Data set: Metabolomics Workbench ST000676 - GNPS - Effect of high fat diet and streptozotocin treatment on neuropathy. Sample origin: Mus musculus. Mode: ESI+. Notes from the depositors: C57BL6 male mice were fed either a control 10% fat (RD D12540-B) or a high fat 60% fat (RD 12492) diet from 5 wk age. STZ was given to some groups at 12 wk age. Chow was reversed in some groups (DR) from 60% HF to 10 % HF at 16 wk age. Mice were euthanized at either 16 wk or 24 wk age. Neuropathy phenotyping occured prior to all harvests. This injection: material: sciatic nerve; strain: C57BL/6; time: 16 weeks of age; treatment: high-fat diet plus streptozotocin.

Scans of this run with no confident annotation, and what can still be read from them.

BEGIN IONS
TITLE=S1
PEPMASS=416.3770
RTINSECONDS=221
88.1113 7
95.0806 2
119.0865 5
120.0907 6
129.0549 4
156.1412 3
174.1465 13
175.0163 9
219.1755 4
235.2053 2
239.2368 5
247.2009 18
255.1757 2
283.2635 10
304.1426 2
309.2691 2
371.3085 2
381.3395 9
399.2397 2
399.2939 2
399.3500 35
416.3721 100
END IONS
Ion formula probably C24H50NO4+. A better scan would help confirm this.

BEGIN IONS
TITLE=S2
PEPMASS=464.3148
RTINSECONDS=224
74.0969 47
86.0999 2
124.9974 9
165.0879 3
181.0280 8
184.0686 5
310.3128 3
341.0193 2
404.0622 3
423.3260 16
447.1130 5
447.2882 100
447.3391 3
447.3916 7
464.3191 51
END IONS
Tentatively the lipid LPE O-18:2 (C23H46NO6P, [M+H]+). This spectrum alone may not be enough to confirm it. Confidence 0.52.
Assigned peaks: 74.0969 C4H12N+ | 447.2882 C23H44O6P+ (NH3 lost)

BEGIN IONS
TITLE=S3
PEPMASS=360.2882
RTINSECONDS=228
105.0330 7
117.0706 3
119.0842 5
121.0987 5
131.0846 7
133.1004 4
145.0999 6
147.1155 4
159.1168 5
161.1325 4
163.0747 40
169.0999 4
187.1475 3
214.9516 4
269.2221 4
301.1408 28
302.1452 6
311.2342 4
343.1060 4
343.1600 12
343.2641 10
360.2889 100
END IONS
Ion formula probably C23H38NO2+. A better scan would help confirm this.

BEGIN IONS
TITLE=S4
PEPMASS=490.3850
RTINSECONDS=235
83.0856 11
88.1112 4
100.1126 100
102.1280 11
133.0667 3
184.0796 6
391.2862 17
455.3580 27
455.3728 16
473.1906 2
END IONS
By mass alone: 102.1280 C6H16N+, 100.1126 C6H14N+, 83.0856 C6H11+.

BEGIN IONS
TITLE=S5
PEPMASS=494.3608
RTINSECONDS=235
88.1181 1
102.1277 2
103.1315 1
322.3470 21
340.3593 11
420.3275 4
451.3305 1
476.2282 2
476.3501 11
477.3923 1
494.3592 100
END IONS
Probably LPE O-20:1, C25H52NO6P, as [M+H]+. A better scan would help confirm this. Confidence 0.83.
Assigned peaks: 102.1277 C6H16N+ | 322.3470 C22H44N+ | 476.3501 C25H51NO5P+ (H2O lost) | 494.3592 C25H53NO6P+ precursor

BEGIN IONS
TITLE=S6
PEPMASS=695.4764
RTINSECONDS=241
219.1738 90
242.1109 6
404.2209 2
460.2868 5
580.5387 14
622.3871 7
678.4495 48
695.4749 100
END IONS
Ion formula probably C40H63N4O6+. Confidence 0.67.
Assigned peaks: 219.1738 C15H23O+ | 460.2868 C30H38NO3+ | 622.3871 C36H52N3O6+ (C4H11N lost) | 678.4495 C40H60N3O6+ (NH3 lost) | 695.4749 C40H63N4O6+ precursor

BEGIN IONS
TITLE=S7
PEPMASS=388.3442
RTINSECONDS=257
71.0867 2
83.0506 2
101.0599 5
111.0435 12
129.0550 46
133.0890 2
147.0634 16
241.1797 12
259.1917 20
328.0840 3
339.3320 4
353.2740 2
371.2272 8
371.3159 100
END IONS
Likely Di(2-ethylhexyl) adipate, CCCCC(CC)COC(=O)CCCCC(=O)OCC(CC)CCCC (C22H42O4, [M+NH4]+). Class: Fatty Acyls. Confidence 0.85.
Assigned peaks: 101.0599 C5H9O2+ | 111.0435 C6H7O2+ | 129.0550 C6H9O3+ | 259.1917 C14H27O4+ | 371.3159 C22H43O4+ (NH3 lost)
Ranked candidates for C22H42O4 [M+NH4]+: Di(2-ethylhexyl) adipate, CCCCC(CC)COC(=O)CCCCC(=O)OCC(CC)CCCC: 85% | Dioctyl adipate, CCCCCCCCOC(=O)CCCCC(=O)OCCCCCCCC: 7% | none of these: 8%

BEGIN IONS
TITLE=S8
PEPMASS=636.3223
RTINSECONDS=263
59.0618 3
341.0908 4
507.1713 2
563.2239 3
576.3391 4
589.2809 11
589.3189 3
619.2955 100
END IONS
Losses from the precursor: NH3 to 619.2955. Candidate ion formulas, none certain: C42H42N3O3+, score 0.13.

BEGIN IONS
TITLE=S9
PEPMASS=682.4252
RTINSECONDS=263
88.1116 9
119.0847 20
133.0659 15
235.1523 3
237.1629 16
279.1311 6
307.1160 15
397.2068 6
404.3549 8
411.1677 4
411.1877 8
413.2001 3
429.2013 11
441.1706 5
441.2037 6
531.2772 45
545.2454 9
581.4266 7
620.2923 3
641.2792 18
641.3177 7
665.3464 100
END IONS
By mass alone: 119.0847 C9H11+, 88.1116 C5H14N+.

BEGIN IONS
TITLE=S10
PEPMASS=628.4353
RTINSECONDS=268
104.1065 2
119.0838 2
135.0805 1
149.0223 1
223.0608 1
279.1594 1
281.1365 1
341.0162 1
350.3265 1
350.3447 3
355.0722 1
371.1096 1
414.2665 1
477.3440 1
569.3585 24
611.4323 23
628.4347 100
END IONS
Probably LPC 24:1, C32H64NO7P, as [M+Na]+.

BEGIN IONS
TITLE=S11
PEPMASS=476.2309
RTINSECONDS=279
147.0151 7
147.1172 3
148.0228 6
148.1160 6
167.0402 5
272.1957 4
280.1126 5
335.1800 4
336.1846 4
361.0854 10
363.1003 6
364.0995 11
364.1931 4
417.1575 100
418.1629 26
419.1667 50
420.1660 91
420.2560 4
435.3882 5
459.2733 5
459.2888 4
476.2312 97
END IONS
Losses from the precursor: C4H8 to 420.1660, C3H9N to 417.1575.

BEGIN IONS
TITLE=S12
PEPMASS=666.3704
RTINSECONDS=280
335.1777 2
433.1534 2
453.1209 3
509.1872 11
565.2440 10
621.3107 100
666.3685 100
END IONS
Losses from the precursor: C2H7N to 621.3107. Candidate ion formulas, none certain: C35H58NO7P2+, score 0.11.

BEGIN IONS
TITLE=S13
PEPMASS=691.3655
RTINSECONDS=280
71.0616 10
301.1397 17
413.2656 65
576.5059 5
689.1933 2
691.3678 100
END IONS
Candidate ion formulas, none certain: C35H56NaO12+, score 0.12.

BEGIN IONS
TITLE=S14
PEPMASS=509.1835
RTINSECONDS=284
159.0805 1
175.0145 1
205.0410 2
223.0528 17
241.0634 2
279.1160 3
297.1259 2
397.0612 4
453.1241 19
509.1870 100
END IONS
Likely metal adduct ion. Confidence 0.66.

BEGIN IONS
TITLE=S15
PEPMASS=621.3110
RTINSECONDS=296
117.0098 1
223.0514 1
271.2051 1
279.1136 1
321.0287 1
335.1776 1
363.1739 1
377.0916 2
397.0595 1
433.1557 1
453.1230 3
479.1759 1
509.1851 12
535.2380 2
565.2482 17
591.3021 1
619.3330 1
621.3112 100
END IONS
Losses from the precursor: C4H8 to 565.2482. Candidate ion formulas, none certain: C33H51O7P2+, score 0.08.
